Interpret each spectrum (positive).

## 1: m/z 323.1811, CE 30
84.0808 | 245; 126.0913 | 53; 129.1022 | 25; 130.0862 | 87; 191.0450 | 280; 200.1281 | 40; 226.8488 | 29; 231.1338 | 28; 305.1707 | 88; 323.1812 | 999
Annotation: Ion formula C13H27N2O7+; adduct and structure open. (p = 1.00).
Peak formulas, by exact mass: 323.1812: C13H27N2O7+ precursor; 305.1707: C13H25N2O6+ loss of H2O; 231.1338: C10H19N2O4+ loss of C3H8O3; 200.1281: C10H18NO3+; 130.0862: C6H12NO2+; 129.1022: C6H13N2O+; 126.0913: C7H12NO+; 84.0808: C5H10N+

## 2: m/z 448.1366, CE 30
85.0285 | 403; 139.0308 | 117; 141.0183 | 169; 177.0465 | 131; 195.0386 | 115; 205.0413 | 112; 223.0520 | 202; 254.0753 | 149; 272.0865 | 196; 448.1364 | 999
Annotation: Tentative composition C19H27ClNO9+. Another ion of the same compound would help confirm this. (p = 0.87).
Peak formulas, by exact mass: 448.1364: C19H27ClNO9+ precursor; 223.0520: C12H12ClO2+; 205.0413: C12H10ClO+; 177.0465: C11H10Cl+; 141.0183: C6H5O4+; 139.0308: C8H8Cl+; 85.0285: C4H5O2+

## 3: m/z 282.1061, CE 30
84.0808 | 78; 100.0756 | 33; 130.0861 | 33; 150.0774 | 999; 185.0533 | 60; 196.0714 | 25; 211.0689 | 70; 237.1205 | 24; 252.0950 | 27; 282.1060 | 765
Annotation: Ion formula C10H17N3NaO5+; adduct and structure open. Another ion of the same compound would help confirm this.

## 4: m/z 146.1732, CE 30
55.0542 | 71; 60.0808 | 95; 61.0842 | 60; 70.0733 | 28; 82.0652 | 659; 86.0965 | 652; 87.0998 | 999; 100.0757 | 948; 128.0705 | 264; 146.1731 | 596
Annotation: Ion formula C8H21N2+; adduct and structure open. What was isolated is the M+1 isotope of that ion.

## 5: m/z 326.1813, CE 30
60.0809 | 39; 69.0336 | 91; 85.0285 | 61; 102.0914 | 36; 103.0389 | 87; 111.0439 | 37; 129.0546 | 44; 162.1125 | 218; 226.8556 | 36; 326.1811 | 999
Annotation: Small ions: 162.1125 C7H16NO3+, 111.0439 C6H7O2+, 103.0389 C4H7O3+, 102.0914 C5H12NO+, 85.0285 C4H5O2+, 69.0336 C4H5O+, 60.0809 C3H10N+. Often a marker: 85.0285 (the acylcarnitine marker); isomers are possible. Tentative formulas, best first: C13H28NO8+ 0.20.

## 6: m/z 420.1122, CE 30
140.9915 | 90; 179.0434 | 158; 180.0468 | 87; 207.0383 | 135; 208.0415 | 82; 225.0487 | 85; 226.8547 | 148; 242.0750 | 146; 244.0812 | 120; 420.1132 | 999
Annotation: Neutral losses: C6H8O6 to 244.0812.

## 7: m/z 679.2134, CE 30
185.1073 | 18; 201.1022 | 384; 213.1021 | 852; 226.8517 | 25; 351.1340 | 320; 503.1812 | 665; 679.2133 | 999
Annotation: Neutral losses: C6H8O6 to 503.1812. Tentative formulas, best first: C34H35N2O13+ 0.23.

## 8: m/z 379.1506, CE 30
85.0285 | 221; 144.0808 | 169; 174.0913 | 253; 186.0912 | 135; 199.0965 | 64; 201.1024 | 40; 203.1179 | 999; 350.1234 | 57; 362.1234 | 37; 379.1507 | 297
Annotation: Neutral losses: C6H8O6 to 203.1179. Small ions: 144.0808 C10H10N+, 85.0285 C4H5O2+. Tentative formulas, best first: C18H23N2O7+ 0.31.
